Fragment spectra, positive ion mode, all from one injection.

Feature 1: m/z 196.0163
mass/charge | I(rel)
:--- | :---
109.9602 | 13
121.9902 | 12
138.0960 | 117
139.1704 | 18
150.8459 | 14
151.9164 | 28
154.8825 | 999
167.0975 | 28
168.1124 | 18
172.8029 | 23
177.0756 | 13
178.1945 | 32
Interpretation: Reads as inorganic or metal-containing ion. A better scan would help confirm this. Retention 5.1 min. Collision energy 35.

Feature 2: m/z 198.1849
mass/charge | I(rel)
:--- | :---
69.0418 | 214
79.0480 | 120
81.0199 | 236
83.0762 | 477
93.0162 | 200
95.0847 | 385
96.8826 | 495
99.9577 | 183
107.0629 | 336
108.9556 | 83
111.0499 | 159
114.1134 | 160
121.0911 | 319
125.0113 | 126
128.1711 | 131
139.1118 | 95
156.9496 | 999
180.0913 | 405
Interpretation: Ion formula probably C12H24NO+. Some main peaks are unassigned, so the spectrum may be mixed. Retention 5.1 min. Collision energy 35.

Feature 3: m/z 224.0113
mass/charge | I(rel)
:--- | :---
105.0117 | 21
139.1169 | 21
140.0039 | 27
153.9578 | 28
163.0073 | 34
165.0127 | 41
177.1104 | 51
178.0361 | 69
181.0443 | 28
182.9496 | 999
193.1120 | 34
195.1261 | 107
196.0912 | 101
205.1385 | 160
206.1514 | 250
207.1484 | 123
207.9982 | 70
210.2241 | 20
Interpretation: Reads as inorganic or metal-containing ion. A better scan would help confirm this. Retention 5.2 min. Collision energy 35.

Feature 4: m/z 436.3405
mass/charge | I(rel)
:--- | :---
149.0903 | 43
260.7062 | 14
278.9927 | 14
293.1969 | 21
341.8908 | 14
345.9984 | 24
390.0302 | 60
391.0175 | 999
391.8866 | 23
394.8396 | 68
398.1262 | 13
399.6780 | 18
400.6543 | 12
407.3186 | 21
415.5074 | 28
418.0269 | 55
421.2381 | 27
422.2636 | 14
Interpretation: Ion formula probably C26H46NO4+. A better scan would help confirm this. Some main peaks are unassigned, so the spectrum may be mixed. Retention 5.4 min. Collision energy 35.

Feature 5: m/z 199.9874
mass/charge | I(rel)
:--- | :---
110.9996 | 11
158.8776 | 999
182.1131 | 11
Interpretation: Reads as inorganic or metal-containing ion. A better scan would help confirm this. Retention 5.7 min. Collision energy 35.

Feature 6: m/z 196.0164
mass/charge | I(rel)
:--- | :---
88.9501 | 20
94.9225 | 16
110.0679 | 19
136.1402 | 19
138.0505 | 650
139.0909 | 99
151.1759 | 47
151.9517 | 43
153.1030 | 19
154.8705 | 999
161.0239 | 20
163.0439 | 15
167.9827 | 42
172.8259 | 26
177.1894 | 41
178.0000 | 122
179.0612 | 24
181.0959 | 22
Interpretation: Reads as inorganic or metal-containing ion. A better scan would help confirm this. Retention 5.7 min. Collision energy 35.

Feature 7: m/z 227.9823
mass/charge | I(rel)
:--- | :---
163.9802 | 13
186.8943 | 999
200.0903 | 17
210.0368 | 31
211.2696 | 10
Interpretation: Reads as inorganic or metal-containing ion. Retention 5.7 min. Collision energy 35.

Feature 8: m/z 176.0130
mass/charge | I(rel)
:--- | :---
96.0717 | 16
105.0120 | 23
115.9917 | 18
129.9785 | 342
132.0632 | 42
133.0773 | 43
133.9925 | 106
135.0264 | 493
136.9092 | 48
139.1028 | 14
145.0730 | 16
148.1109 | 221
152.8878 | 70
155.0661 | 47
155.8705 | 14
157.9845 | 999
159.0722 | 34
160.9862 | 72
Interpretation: Reads as inorganic or metal-containing ion. A better scan would help confirm this. Retention 5.8 min. Collision energy 35.

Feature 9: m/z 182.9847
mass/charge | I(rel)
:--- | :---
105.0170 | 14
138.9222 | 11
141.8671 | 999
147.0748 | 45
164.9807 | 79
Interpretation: Reads as inorganic or metal-containing ion. Retention 6.0 min. Collision energy 35.

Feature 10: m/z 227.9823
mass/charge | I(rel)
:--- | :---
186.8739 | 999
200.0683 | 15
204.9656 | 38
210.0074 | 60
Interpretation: Reads as inorganic or metal-containing ion. Retention 6.3 min. Collision energy 35.

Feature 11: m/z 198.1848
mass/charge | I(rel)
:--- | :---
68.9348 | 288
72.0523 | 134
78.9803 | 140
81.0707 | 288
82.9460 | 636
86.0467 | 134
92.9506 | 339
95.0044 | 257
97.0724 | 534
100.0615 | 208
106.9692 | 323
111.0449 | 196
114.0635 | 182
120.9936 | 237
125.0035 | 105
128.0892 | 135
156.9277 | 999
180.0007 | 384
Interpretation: Ion formula probably C12H24NO+. A better scan would help confirm this. Some main peaks are unassigned, so the spectrum may be mixed. Retention 6.3 min. Collision energy 35.

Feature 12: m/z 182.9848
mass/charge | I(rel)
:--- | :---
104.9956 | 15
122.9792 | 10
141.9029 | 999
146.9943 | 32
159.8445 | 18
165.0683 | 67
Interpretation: Reads as inorganic or metal-containing ion. The spectrum may be mixed. Retention 6.5 min. Collision energy 35.

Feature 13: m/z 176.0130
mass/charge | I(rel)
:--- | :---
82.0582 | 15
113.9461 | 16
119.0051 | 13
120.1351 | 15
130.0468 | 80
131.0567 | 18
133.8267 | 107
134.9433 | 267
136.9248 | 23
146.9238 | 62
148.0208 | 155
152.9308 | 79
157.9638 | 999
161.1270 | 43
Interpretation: Reads as inorganic or metal-containing ion. Retention 6.6 min. Collision energy 35.

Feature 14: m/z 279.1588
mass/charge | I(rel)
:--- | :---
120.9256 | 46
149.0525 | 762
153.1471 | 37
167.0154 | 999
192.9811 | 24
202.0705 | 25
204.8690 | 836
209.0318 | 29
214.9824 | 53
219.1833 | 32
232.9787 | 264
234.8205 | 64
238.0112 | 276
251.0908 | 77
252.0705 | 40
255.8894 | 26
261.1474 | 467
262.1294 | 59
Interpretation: Ion formula probably C16H23O4+. Some main peaks are unassigned, so the spectrum may be mixed. Retention 6.8 min. Collision energy 35.

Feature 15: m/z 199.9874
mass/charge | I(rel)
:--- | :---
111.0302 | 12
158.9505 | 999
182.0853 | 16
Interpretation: Reads as inorganic or metal-containing ion. A better scan would help confirm this. The spectrum may be mixed. Retention 6.9 min. Collision energy 35.

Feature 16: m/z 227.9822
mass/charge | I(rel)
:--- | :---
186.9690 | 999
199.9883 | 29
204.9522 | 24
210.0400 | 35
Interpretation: Reads as inorganic or metal-containing ion. The spectrum may be mixed. Retention 6.9 min. Collision energy 35.

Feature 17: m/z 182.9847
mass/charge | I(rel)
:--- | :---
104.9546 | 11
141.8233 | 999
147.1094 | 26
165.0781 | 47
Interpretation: Reads as inorganic or metal-containing ion. The spectrum may be mixed. Retention 7.1 min. Collision energy 35.

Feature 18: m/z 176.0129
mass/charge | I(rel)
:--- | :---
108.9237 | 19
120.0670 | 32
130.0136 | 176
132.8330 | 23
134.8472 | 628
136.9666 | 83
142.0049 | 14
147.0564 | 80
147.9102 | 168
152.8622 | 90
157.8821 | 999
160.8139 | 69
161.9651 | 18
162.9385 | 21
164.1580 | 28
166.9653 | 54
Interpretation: Reads as inorganic or metal-containing ion. Retention 7.1 min. Collision energy 35.

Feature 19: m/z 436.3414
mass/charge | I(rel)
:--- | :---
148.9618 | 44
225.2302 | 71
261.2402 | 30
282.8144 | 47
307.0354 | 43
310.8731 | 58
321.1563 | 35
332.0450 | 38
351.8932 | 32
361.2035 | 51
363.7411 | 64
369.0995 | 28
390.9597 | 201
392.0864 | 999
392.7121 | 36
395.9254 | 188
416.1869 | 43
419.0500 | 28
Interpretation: Ion formula probably C26H46NO4+. Some main peaks are unassigned, so the spectrum may be mixed. Retention 7.3 min. Collision energy 35.

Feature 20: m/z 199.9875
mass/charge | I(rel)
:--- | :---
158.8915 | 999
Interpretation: Reads as inorganic or metal-containing ion. A better scan would help confirm this. Retention 7.4 min. Collision energy 35.

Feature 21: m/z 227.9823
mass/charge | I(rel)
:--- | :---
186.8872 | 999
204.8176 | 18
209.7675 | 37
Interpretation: Reads as inorganic or metal-containing ion. A better scan would help confirm this. Retention 7.5 min. Collision energy 35.

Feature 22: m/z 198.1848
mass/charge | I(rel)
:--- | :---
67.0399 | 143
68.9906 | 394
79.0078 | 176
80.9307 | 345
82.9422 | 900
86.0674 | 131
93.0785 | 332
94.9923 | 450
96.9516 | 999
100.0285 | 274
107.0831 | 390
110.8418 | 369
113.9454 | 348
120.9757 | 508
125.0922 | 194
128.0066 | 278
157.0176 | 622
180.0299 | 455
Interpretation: Ion formula probably C12H24NO+. Some main peaks are unassigned, so the spectrum may be mixed. The spectrum may be mixed. Retention 7.5 min. Collision energy 35.

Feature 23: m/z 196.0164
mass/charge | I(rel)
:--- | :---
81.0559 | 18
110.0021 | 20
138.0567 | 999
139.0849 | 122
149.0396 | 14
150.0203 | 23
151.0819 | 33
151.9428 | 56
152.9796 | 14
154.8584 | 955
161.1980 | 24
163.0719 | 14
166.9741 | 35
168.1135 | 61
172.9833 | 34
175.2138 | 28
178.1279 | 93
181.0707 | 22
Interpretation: Reads as inorganic or metal-containing ion. A better scan would help confirm this. The spectrum may be mixed. Retention 7.6 min. Collision energy 35.

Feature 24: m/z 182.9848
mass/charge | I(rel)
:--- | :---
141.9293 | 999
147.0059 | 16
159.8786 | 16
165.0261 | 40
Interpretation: Reads as inorganic or metal-containing ion. The spectrum may be mixed. Retention 7.6 min. Collision energy 35.

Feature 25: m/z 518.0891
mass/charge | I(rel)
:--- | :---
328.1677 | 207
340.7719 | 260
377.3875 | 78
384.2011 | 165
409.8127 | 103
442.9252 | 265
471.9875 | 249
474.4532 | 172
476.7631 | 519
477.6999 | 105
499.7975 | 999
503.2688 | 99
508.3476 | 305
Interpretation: Reads as inorganic or metal-containing ion. The spectrum may be mixed. Retention 7.8 min. Collision energy 35.

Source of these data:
Listed for the study as a whole: Petroselinum crispum, blank sample
MS platform: LTQ-FT (Thermo Fisher Scientific)
Run details: tissue: root; treatment: cultivation shelf grown; organism: Petroselinum crispum
Title: LC-MS analysis of parsley
